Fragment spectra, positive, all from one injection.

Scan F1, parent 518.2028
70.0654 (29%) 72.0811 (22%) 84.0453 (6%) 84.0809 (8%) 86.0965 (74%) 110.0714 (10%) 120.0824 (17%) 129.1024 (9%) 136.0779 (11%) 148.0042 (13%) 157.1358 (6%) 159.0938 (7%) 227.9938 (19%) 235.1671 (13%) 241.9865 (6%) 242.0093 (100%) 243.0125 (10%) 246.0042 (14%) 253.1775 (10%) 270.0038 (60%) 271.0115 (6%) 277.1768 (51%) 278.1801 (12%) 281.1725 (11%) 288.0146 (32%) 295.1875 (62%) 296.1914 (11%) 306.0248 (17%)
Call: Fragments with one fitting formula: 86.0965 C5H12N+, 84.0809 C5H10N+, 84.0453 C4H6NO+, 72.0811 C4H10N+, 70.0654 C4H8N+. tR 153 s.

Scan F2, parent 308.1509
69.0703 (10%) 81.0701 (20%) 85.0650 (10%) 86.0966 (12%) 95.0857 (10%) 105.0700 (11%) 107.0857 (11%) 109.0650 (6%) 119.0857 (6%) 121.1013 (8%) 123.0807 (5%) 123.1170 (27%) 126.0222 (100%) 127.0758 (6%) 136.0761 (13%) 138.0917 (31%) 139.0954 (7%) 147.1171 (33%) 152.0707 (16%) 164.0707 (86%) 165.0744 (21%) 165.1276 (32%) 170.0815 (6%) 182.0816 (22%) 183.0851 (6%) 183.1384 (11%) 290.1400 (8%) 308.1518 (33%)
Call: Ion C13H26NO5S+, likely [M+H]+ of C13H25NO5S; structure open. Estimated probability 0.83. tR 155 s.
Peak formulas, by exact mass: 308.1518 precursor; 183.1384 C11H19O2+; 170.0815 C8H12NO3+; 165.1276 C11H17O+; 164.0707 C9H10NO2+; 152.0707 C8H10NO2+; 147.1171 C11H15+; 138.0917 C8H12NO+; 136.0761 C8H10NO+; 127.0758 C7H11O2+; 126.0222 C2H8NO3S+; 123.1170 C9H15+; 123.0807 C8H11O+; 121.1013 C9H13+; 119.0857 C9H11+; 109.0650 C7H9O+; 107.0857 C8H11+; 105.0700 C8H9+; 95.0857 C7H11+; 86.0966 C5H12N+; 85.0650 C5H9O+; 81.0701 C6H9+; 69.0703 C5H9+

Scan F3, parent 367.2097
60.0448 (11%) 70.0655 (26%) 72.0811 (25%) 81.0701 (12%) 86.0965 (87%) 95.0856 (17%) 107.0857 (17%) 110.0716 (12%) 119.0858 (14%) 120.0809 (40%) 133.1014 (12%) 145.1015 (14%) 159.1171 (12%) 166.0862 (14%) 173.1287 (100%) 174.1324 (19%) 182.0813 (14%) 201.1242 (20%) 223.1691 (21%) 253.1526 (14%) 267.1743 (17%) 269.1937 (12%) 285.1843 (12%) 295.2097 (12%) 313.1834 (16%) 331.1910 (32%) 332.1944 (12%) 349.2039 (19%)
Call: Losses from the precursor: 2 H2O to 331.1910. Fragments with one fitting formula: 159.1171 C12H15+, 145.1015 C11H13+, 133.1014 C10H13+, 120.0809 C8H10N+, 119.0858 C9H11+, 107.0857 C8H11+, 95.0856 C7H11+, 86.0965 C5H12N+, 81.0701 C6H9+, 72.0811 C4H10N+, 70.0655 C4H8N+, 60.0448 C2H6NO+. tR 149 s.

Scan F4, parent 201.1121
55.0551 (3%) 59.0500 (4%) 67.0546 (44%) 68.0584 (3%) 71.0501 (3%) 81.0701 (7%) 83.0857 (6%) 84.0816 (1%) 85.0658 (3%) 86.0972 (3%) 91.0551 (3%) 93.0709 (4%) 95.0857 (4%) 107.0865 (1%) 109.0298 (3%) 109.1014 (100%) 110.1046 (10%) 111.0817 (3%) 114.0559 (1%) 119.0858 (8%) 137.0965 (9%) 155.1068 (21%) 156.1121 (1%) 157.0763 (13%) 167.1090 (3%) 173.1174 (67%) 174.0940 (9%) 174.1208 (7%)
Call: [M+H]+ of C10H16O4; best candidate, uncertain: Camphoric acid, CC1(C(=O)O)CCC(C(=O)O)C1(C)C. Estimated probability 0.62. tR 154 s.
Peak formulas, by exact mass: 173.1174 C9H17O3+ (loss of CO); 155.1068 C9H15O2+ (loss of CH2O2); 137.0965 C9H13O+ (loss of CH2O2 + H2O); 119.0858 C9H11+ (loss of CH6O4); 109.1014 C8H13+ (loss of C2H4O4); 95.0857 C7H11+; 83.0857 C6H11+; 81.0701 C6H9+; 67.0546 C5H7+; 59.0500 C3H7O+
Chance of each structure for C10H16O4 [M+H]+: Camphoric acid, CC1(C(=O)O)CCC(C(=O)O)C1(C)C (62%); something else (38%)

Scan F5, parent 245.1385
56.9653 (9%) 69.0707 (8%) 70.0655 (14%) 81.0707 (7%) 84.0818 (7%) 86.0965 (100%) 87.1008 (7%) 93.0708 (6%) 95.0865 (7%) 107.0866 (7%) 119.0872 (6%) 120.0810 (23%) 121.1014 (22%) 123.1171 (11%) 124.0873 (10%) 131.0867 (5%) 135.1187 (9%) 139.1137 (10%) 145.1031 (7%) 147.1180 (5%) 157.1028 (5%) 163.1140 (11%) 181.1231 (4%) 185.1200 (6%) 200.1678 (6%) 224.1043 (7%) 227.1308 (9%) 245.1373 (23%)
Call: Candidate ion formulas, none certain: C13H17N4O+ (score 0.28, explains 74%). Fragments with one fitting formula: 131.0867 C10H11+, 123.1171 C9H15+, 121.1014 C9H13+, 120.0810 C8H10N+, 107.0866 C8H11+, 95.0865 C7H11+, 93.0708 C7H9+, 86.0965 C5H12N+, 84.0818 C5H10N+, 81.0707 C6H9+, 70.0655 C4H8N+, 69.0707 C5H9+. tR 152 s.

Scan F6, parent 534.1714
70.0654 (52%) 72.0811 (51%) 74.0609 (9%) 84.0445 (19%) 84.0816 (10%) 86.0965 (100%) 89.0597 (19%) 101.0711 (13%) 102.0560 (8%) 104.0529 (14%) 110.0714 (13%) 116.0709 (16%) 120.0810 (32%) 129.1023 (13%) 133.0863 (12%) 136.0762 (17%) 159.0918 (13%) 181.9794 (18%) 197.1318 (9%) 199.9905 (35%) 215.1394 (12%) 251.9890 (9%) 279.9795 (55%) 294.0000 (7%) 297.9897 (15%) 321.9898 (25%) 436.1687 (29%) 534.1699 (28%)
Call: Fragments with one fitting formula: 159.0918 C10H11N2+, 120.0810 C8H10N+, 116.0709 C5H10NO2+, 102.0560 C4H8NO2+, 101.0711 C4H9N2O+, 89.0597 C4H9O2+, 86.0965 C5H12N+, 84.0816 C5H10N+, 84.0445 C4H6NO+, 74.0609 C3H8NO+, 72.0811 C4H10N+, 70.0654 C4H8N+. tR 153 s.

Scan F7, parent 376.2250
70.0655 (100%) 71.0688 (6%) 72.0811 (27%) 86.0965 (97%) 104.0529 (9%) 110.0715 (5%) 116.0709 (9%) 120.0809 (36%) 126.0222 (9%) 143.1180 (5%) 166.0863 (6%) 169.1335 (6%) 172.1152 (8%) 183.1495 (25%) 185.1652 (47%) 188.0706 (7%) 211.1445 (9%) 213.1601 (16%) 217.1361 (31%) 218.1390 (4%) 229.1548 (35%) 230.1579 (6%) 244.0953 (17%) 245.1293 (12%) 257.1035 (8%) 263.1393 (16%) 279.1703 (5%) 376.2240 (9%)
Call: Ion C20H30N3O4+, likely [M+H]+ of C20H29N3O4; structure open. Estimated probability 0.72. tR 155 s.
Peak formulas, by exact mass: 376.2240 precursor; 279.1703 C15H23N2O3+ (loss of C5H7NO); 263.1393 C14H19N2O3+; 245.1293 C14H17N2O2+; 244.0953 C14H14NO3+; 229.1548 C11H21N2O3+; 213.1601 C11H21N2O2+; 211.1445 C11H19N2O2+; 188.0706 C11H10NO2+; 185.1652 C10H21N2O+; 183.1495 C10H19N2O+; 169.1335 C9H17N2O+; 166.0863 C9H12NO2+; 143.1180 C7H15N2O+; 120.0809 C8H10N+; 116.0709 C5H10NO2+; 110.0715 C5H8N3+; 86.0965 C5H12N+; 72.0811 C4H10N+; 70.0655 C4H8N+

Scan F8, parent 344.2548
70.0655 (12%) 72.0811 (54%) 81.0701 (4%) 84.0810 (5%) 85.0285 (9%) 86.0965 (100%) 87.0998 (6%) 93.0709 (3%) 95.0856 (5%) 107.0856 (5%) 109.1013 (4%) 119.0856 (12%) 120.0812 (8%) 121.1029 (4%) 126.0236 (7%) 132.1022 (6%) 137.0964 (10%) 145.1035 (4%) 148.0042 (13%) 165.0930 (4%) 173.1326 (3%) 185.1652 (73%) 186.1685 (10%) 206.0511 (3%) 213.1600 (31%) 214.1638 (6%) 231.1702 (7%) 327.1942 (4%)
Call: Tentatively Val-Leu-Ile, CCC(C)C(NC(=O)C(CC(C)C)NC(=O)C(N)C(C)C)C(=O)O or a related isomer (C17H33N3O4, [M+H]+). Estimated probability 0.51. tR 153 s.
Peak formulas, by exact mass: 231.1702 C11H23N2O3+; 213.1600 C11H21N2O2+; 185.1652 C10H21N2O+; 137.0964 C9H13O+; 132.1022 C6H14NO2+; 120.0812 C8H10N+; 119.0856 C9H11+; 109.1013 C8H13+; 107.0856 C8H11+; 95.0856 C7H11+; 86.0965 C5H12N+; 85.0285 C4H5O2+; 84.0810 C5H10N+; 72.0811 C4H10N+; 70.0655 C4H8N+
Chance of each structure for C17H33N3O4 [M+H]+: Val-Ile-Ile, CCC(C)C(NC(=O)C(NC(=O)C(N)C(C)C)C(C)CC)C(=O)O (6%); Val-Ile-Leu, CCC(C)C(NC(=O)C(N)C(C)C)C(=O)NC(CC(C)C)C(=O)O (4%); Val-Leu-Ile, CCC(C)C(NC(=O)C(CC(C)C)NC(=O)C(N)C(C)C)C(=O)O (3%); something else (87%)

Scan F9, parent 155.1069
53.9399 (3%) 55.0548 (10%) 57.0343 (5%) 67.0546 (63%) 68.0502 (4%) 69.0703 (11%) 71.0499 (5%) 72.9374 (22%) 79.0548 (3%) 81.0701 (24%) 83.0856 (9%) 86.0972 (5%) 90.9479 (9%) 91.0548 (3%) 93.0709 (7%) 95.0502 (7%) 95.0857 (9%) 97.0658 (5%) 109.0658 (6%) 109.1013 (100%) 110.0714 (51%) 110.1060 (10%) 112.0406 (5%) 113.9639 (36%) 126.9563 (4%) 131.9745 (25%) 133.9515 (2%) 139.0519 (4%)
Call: Ion C9H15O2+, likely [M+H]+ of C9H14O2; structure open. Estimated probability 0.87. tR 150 s.
Peak formulas, by exact mass: 109.1013 C8H13+ (loss of CH2O2); 109.0658 C7H9O+ (loss of C2H6O); 97.0658 C6H9O+ (loss of C3H6O); 95.0857 C7H11+ (loss of C2H4O2); 95.0502 C6H7O+ (loss of C3H8O); 93.0709 C7H9+ (loss of C2H6O2); 83.0856 C6H11+ (loss of C3H4O2); 81.0701 C6H9+ (loss of C3H6O2); 71.0499 C4H7O+ (loss of C5H8O); 69.0703 C5H9+ (loss of C4H6O2); 67.0546 C5H7+ (loss of C4H8O2); 57.0343 C3H5O+ (loss of C6H10O); 55.0548 C4H7+

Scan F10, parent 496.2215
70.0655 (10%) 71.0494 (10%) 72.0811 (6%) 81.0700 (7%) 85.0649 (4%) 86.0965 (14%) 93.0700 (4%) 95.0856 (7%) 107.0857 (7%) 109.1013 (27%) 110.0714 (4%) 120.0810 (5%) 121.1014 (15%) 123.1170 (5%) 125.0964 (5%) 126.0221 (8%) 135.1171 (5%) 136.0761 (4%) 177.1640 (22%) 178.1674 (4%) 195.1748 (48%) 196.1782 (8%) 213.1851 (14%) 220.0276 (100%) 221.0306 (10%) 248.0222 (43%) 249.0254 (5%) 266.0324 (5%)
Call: Candidate ion formulas, none certain: C21H38NO10S+ (score 0.39, explains 96%). Fragments with one fitting formula: 123.1170 C9H15+, 121.1014 C9H13+, 120.0810 C8H10N+, 109.1013 C8H13+, 107.0857 C8H11+, 95.0856 C7H11+, 86.0965 C5H12N+, 81.0700 C6H9+, 72.0811 C4H10N+, 70.0655 C4H8N+. tR 152 s.

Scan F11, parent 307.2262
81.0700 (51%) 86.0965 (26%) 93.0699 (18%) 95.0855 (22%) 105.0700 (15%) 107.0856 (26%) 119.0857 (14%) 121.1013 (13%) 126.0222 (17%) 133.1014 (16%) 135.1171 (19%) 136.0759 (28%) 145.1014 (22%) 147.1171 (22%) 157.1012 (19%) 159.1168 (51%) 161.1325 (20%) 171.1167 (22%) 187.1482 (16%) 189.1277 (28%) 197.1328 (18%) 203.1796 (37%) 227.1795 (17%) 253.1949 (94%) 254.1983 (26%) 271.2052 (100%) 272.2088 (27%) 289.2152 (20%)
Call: Losses from the precursor: H2O to 289.2152, 2 H2O to 271.2052, 3 H2O to 253.1949. Fragments with one fitting formula: 161.1325 C12H17+, 159.1168 C12H15+, 147.1171 C11H15+, 145.1014 C11H13+, 135.1171 C10H15+, 133.1014 C10H13+, 121.1013 C9H13+, 119.0857 C9H11+, 107.0856 C8H11+, 105.0700 C8H9+, 95.0855 C7H11+, 93.0699 C7H9+, 86.0965 C5H12N+, 81.0700 C6H9+. tR 149 s.

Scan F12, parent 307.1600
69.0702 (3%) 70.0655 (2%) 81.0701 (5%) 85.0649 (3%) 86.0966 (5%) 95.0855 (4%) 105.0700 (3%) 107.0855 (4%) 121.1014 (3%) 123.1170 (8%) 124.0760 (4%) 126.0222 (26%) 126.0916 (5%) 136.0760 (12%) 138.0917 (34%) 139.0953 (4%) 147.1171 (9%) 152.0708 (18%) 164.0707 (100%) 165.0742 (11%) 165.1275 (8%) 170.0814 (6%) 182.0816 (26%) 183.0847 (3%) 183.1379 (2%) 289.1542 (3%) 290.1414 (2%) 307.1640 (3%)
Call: Fragments with one fitting formula: 81.0701 C6H9+. tR 156 s.

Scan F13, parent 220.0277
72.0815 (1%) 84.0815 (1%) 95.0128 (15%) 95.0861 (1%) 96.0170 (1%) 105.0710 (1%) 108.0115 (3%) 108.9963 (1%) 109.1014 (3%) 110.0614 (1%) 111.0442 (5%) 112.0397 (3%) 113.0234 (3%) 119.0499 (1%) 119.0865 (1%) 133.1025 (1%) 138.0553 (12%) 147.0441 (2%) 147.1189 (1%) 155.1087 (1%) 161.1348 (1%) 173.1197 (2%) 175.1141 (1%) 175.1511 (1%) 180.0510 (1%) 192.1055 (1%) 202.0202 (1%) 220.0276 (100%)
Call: Ion C7H10NO5S+, likely [M+H]+ of C7H9NO5S; structure open. Estimated probability 0.70. tR 152 s.
Peak formulas, by exact mass: 220.0276 precursor; 138.0553 C7H8NO2+ (loss of H2O3S); 113.0234 C5H5O3+; 112.0397 C5H6NO2+; 111.0442 C6H7O2+; 108.9963 C2H5O3S+; 108.0115 C2H6NO2S+; 95.0128 C5H3O2+; 84.0815 C5H10N+; 72.0815 C4H10N+
Chance of each structure for C7H9NO5S [M+H]+: O=C(NCCS(=O)(=O)O)c1ccco1 (in silico) (14%); something else (86%)

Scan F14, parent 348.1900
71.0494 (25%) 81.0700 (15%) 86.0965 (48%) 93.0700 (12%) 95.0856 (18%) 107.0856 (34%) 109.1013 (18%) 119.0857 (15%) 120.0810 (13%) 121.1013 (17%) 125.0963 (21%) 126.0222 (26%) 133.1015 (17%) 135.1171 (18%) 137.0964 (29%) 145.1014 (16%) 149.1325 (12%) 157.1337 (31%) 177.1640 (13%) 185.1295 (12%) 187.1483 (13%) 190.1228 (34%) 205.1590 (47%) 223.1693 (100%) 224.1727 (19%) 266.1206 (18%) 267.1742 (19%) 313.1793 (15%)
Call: Fragments with one fitting formula: 149.1325 C11H17+, 145.1014 C11H13+, 135.1171 C10H15+, 133.1015 C10H13+, 121.1013 C9H13+, 120.0810 C8H10N+, 119.0857 C9H11+, 109.1013 C8H13+, 107.0856 C8H11+, 95.0856 C7H11+, 93.0700 C7H9+, 86.0965 C5H12N+, 81.0700 C6H9+. tR 151 s.

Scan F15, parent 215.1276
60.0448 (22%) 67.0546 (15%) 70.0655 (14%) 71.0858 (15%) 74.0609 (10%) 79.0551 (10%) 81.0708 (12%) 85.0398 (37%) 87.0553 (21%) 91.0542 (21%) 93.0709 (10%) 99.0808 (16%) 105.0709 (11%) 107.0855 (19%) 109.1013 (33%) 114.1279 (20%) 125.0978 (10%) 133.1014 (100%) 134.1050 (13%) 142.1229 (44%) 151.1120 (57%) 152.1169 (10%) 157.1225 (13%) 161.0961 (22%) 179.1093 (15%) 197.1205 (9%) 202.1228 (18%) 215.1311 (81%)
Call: Losses from the precursor: 3 H2O to 161.0961, CH2O2 + H2O to 151.1120. Fragments with one fitting formula: 109.1013 C8H13+, 107.0855 C8H11+, 93.0709 C7H9+, 81.0708 C6H9+, 79.0551 C6H7+, 71.0858 C5H11+, 70.0655 C4H8N+, 67.0546 C5H7+. tR 154 s.

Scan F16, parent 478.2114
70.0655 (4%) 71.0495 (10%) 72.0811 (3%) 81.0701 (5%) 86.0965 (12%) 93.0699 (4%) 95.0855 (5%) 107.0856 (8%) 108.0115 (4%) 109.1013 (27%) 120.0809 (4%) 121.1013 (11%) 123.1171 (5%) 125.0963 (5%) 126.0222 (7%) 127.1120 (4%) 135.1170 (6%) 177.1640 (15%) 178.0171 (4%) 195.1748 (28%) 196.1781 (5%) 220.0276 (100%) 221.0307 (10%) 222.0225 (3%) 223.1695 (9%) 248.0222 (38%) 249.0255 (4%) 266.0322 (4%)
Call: Candidate ion formulas, none certain: C21H36NO9S+ (score 0.16, explains 97%). Fragments with one fitting formula: 135.1170 C10H15+, 121.1013 C9H13+, 109.1013 C8H13+, 107.0856 C8H11+, 95.0855 C7H11+, 86.0965 C5H12N+. tR 151 s.

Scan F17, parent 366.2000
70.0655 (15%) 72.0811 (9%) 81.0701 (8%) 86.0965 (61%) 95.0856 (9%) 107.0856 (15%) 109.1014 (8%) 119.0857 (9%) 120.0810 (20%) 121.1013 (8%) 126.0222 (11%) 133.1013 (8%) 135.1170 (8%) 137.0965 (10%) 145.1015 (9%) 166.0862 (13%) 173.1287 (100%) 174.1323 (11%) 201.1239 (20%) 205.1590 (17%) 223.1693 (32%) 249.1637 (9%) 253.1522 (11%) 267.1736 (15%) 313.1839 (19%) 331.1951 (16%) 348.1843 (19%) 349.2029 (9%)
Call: Ion C18H28N3O5+, likely [M+H]+ of C18H27N3O5; structure open. This scan alone may not settle the call. Estimated probability 0.75. tR 150 s.
Peak formulas, by exact mass: 267.1736 C17H21N3+•; 223.1693 C14H23O2+; 205.1590 C14H21O+; 201.1239 C9H17N2O3+; 173.1287 C8H17N2O2+; 166.0862 C9H12NO2+; 145.1015 C11H13+; 137.0965 C9H13O+; 135.1170 C10H15+; 133.1013 C10H13+; 121.1013 C9H13+; 120.0810 C8H10N+; 119.0857 C9H11+; 109.1014 C8H13+; 107.0856 C8H11+; 95.0856 C7H11+; 86.0965 C5H12N+; 81.0701 C6H9+; 72.0811 C4H10N+; 70.0655 C4H8N+

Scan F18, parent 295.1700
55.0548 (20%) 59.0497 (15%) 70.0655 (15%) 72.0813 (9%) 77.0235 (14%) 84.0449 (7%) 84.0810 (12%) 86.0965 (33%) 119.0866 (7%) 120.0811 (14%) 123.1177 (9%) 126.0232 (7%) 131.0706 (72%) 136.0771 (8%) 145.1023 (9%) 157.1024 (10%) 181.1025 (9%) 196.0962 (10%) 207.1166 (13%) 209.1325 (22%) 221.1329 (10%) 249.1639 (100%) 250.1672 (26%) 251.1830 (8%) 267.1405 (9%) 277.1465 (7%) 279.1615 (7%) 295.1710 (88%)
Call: Candidate ion formulas, none certain: C12H27N2O4S+ (score 0.40, explains 83%). Losses from the precursor: CH2O2 to 249.1639. Fragments with one fitting formula: 157.1024 C12H13+, 145.1023 C11H13+, 123.1177 C9H15+, 120.0811 C8H10N+, 119.0866 C9H11+, 86.0965 C5H12N+, 84.0810 C5H10N+, 84.0449 C4H6NO+, 77.0235 C2H5O3+, 72.0813 C4H10N+, 70.0655 C4H8N+, 59.0497 C3H7O+, 55.0548 C4H7+. tR 151 s.

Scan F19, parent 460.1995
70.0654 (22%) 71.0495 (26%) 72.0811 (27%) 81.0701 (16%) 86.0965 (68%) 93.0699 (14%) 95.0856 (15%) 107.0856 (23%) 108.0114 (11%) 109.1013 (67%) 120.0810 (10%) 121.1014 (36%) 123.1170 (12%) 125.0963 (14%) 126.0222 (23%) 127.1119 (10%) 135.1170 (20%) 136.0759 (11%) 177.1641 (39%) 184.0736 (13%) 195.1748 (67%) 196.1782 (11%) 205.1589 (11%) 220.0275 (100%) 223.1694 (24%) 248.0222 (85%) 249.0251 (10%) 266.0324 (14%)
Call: Candidate ion formulas, none certain: C21H34NO8S+ (score 0.62, explains 100%). Assuming C21H34NO8S+: fragments: 266.0324 C8H12NO7S+, 248.0222 C8H10NO6S+, 223.1694 C14H23O2+, 220.0275 C7H10NO5S+, 205.1589 C14H21O+, 195.1748 C13H23O+, 177.1641 C13H21+, 136.0759 C8H10NO+, 135.1170 C10H15+, 127.1119 C8H15O+, 126.0222 C2H8NO3S+, 125.0963 C8H13O+, 123.1170 C9H15+, 121.1014 C9H13+, 120.0810 C8H10N+, 109.1013 C8H13+, 108.0114 C2H6NO2S+, 107.0856 C8H11+, 95.0856 C7H11+, 93.0699 C7H9+, 86.0965 C5H12N+, 81.0701 C6H9+, 72.0811 C4H10N+, 71.0495 C4H7O+, 70.0654 C4H8N+. tR 151 s.

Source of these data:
Organism: Mus musculus
Mass spectrometer: Q Exactive
Study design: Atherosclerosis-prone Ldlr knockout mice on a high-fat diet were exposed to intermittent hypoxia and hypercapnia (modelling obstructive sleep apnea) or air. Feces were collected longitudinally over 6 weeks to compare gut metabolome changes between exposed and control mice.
Sample: medium: high-fat diet; method: RPLC positive mode Q Exactive; treatment: air (control); genotype: Ldlr knockout; health: healthy; material: feces; time: age 10.5 weeks
Title: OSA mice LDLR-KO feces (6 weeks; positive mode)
